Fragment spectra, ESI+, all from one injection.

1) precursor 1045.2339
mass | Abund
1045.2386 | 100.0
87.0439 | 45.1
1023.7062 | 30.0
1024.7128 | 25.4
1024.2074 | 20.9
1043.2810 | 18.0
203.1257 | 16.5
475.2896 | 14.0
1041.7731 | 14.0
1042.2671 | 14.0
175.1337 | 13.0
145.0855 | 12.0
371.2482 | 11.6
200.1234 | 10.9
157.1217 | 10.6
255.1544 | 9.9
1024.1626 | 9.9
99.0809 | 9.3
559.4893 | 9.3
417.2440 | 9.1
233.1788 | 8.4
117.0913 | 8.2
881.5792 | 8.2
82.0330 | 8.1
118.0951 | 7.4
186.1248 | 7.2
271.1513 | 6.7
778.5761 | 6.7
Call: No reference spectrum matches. Formula: undetermined. Small ions: 117.0913 C6H13O2+, 99.0809 C6H11O+, 87.0439 C4H7O2+. Elutes at 10.4 min.

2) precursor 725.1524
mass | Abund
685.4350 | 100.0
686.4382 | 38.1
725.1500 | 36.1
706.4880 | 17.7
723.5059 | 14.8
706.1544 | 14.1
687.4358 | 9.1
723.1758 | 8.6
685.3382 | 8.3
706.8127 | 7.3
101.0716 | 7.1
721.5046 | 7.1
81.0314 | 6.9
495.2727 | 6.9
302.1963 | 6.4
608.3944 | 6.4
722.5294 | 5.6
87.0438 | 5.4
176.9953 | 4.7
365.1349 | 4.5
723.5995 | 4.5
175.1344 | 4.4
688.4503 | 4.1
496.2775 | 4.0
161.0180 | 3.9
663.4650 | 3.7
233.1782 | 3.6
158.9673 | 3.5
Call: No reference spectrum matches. Formula: undetermined. Small ions: 101.0716 C4H9N2O+, 87.0438 C4H7O2+. Elutes at 10.6 min.

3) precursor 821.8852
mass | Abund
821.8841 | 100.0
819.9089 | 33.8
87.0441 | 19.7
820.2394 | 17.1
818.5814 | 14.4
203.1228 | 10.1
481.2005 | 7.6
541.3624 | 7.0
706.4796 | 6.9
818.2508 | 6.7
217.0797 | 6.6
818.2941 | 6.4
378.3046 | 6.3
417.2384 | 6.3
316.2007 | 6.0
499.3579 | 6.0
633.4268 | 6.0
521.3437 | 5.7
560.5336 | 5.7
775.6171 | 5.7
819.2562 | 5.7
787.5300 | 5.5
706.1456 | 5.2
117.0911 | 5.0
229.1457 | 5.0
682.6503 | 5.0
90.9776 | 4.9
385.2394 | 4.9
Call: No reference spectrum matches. Formula: undetermined. Small ions: 117.0911 C6H13O2+, 87.0441 C4H7O2+. Elutes at 10.6 min.

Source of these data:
Mass spectrometer: maXis
Run type: blank
Study: Danone fermentation study
